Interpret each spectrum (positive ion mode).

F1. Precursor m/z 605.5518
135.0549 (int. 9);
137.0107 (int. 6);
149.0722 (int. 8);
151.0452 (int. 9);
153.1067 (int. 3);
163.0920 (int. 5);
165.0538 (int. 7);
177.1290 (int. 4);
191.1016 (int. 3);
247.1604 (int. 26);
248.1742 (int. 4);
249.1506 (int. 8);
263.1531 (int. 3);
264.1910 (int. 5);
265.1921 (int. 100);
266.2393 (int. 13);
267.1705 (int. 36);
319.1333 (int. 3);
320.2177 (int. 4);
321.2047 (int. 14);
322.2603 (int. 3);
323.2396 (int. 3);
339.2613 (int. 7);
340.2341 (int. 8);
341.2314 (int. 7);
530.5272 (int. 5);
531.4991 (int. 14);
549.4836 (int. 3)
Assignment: Ion formula C39H73O4+; adduct and structure open. A better scan would help confirm this. Much of the strong signal is not assigned to this ion. Retention time: 18.0 min.

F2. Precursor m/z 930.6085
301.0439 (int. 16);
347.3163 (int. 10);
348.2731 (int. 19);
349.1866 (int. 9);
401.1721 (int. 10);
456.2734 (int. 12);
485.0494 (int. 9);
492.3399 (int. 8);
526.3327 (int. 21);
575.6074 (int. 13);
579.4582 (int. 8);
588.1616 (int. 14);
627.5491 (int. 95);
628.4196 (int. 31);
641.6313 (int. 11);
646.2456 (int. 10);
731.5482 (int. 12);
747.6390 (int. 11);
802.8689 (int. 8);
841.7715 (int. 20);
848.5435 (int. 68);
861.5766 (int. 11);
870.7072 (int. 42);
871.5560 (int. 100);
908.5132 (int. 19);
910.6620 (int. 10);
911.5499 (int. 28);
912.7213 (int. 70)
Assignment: Tentative composition C49H89NO13P+. Retention time: 18.4 min.

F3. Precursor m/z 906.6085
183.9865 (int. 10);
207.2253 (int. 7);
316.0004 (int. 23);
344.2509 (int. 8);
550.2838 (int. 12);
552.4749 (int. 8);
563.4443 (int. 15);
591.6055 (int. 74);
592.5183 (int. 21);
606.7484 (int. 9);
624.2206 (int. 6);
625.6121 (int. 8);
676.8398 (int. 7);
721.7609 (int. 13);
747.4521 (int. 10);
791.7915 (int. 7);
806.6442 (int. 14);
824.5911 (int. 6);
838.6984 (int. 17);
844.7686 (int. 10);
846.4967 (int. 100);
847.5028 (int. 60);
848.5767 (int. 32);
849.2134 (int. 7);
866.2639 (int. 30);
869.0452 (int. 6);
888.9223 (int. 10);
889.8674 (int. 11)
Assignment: Tentative composition C47H89NO13P+. Much of the strong signal is not assigned to this ion. Retention time: 18.5 min.

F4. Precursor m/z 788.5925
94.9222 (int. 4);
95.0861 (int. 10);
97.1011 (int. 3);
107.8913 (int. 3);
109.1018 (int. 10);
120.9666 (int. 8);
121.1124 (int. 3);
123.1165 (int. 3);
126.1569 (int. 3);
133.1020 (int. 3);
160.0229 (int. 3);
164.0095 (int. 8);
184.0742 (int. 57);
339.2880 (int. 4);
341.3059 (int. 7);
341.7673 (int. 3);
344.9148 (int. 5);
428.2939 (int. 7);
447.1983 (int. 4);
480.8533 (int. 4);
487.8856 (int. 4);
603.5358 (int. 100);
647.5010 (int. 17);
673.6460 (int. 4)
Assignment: Fragments with one fitting formula: 109.1018 C8H13+, 95.0861 C7H11+. Retention time: 18.5 min.

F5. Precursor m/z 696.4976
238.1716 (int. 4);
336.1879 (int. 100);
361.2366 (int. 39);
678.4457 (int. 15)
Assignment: C39H71NO7P+; most likely C39H70NO7P as [M+H]+. No structure assigned. Class: Glycerophospholipids. A better scan would help confirm this. (p = 0.93). Retention time: 18.6 min.

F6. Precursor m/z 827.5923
184.0679 (int. 6);
205.2241 (int. 3);
295.8650 (int. 3);
355.2565 (int. 3);
361.2787 (int. 10);
385.4366 (int. 4);
450.2380 (int. 5);
479.2542 (int. 9) C21H40N2O8P+;
502.3450 (int. 6);
529.2037 (int. 4);
585.6929 (int. 4);
604.5006 (int. 3);
626.7416 (int. 4);
627.7759 (int. 14);
628.5012 (int. 8);
630.6713 (int. 4);
642.5587 (int. 100) C38H77NO4P+;
645.5928 (int. 7) C41H77N2O3+;
654.6110 (int. 41);
686.8242 (int. 3);
713.6797 (int. 4);
767.7732 (int. 5);
769.4756 (int. 17);
785.5093 (int. 3);
804.7530 (int. 3);
808.9048 (int. 6);
809.6321 (int. 5);
810.5827 (int. 17)
Assignment: Tentative composition C45H84N2O9P+. This ion alone may not settle the call. (p = 0.74). Retention time: 19.0 min.

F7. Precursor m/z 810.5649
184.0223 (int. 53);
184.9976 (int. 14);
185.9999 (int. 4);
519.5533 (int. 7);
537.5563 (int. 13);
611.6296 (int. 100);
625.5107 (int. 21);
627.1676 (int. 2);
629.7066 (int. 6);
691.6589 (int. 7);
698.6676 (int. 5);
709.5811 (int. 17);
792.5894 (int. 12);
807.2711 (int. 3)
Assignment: Tentative composition C45H81NO9P+. A better scan would help confirm this. Much of the strong signal is not assigned to this ion. Retention time: 19.0 min.

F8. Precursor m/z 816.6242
184.0818 (int. 6);
391.3409 (int. 4);
601.5451 (int. 3);
631.6553 (int. 57);
675.5117 (int. 100) C41H72O5P+;
756.7687 (int. 2);
758.5609 (int. 92) C41H79N2O8P+•;
759.1795 (int. 2);
787.1685 (int. 2)
Assignment: Tentative composition C44H87N3O8P+. This ion alone may not settle the call. (p = 0.60). Retention time: 19.6 min.

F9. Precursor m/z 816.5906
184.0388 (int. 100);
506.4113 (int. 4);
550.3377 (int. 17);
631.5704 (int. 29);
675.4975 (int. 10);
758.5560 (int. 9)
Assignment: Tentative composition C48H83NO7P+. A better scan would help confirm this. Retention time: 19.7 min.

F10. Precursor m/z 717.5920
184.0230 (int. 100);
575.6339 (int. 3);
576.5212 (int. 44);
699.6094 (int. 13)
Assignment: Tentative composition C40H82N2O6P+. A better scan would help confirm this. Retention time: 19.9 min.

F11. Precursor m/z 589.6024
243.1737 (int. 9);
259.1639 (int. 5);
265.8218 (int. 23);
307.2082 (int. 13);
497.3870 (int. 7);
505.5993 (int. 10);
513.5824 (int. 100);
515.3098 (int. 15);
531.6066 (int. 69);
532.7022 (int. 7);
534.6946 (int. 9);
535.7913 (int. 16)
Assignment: Reads as inorganic or metal-containing ion. (p = 0.65). Retention time: 20.1 min.

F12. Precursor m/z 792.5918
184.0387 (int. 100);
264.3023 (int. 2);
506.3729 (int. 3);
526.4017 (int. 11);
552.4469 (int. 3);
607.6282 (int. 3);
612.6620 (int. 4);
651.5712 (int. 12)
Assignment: Tentative composition C46H83NO7P+. A better scan would help confirm this. Retention time: 20.2 min.

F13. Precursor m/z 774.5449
184.0123 (int. 11);
184.9824 (int. 2);
385.2443 (int. 35);
390.2424 (int. 100) C19H37NO5P+;
633.4755 (int. 3);
756.5425 (int. 12)
Assignment: Tentative composition C45H77NO7P+. A better scan would help confirm this. (p = 0.72). Retention time: 20.2 min.

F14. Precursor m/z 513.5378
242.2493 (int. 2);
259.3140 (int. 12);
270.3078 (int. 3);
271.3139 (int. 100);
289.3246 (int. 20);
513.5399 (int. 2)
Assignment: Reads as inorganic or metal-containing ion. A better scan would help confirm this. (p = 0.78). Retention time: 20.3 min.

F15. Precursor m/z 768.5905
184.0369 (int. 100) C4H11NO5P+;
625.6226 (int. 6);
626.7487 (int. 14);
627.5958 (int. 67)
Assignment: A weak lead: PC O-36:4, C44H82NO7P, [M+H]+. (p = 0.59). Retention time: 20.4 min.

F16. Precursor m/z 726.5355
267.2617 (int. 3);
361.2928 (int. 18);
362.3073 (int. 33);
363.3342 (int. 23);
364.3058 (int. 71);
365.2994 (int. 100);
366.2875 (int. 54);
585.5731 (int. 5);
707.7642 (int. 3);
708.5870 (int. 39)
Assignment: Tentative composition C41H75NO7P+. What was isolated is the M+2 isotope of that ion. Retention time: 20.6 min.

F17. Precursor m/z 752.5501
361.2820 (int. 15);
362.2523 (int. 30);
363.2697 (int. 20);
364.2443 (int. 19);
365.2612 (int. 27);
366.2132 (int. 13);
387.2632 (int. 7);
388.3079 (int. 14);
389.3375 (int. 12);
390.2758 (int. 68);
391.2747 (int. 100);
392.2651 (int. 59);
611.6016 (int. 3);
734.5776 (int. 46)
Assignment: Tentative composition C43H77NO7P+. What was isolated is the M+2 isotope of that ion. Retention time: 20.7 min.

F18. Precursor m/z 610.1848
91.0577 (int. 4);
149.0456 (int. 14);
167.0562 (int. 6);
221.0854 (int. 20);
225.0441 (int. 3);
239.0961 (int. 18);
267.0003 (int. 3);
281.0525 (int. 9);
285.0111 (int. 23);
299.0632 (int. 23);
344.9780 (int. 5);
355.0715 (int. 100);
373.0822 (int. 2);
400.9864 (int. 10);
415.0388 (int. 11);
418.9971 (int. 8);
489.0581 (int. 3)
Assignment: Reads as siloxane background ion. (p = 0.95). Retention time: 20.8 min.

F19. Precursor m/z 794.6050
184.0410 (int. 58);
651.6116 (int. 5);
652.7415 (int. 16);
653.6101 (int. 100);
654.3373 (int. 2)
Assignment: Tentative composition C46H85NO7P+. Retention time: 21.1 min.

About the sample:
Source: Homo sapiens
MS platform: LTQ Orbitrap Velos
Material: cells
Strain: HEK293T-ACE2
Treatment: SARS-CoV-2 infection (USA-WA1/2020)
Title: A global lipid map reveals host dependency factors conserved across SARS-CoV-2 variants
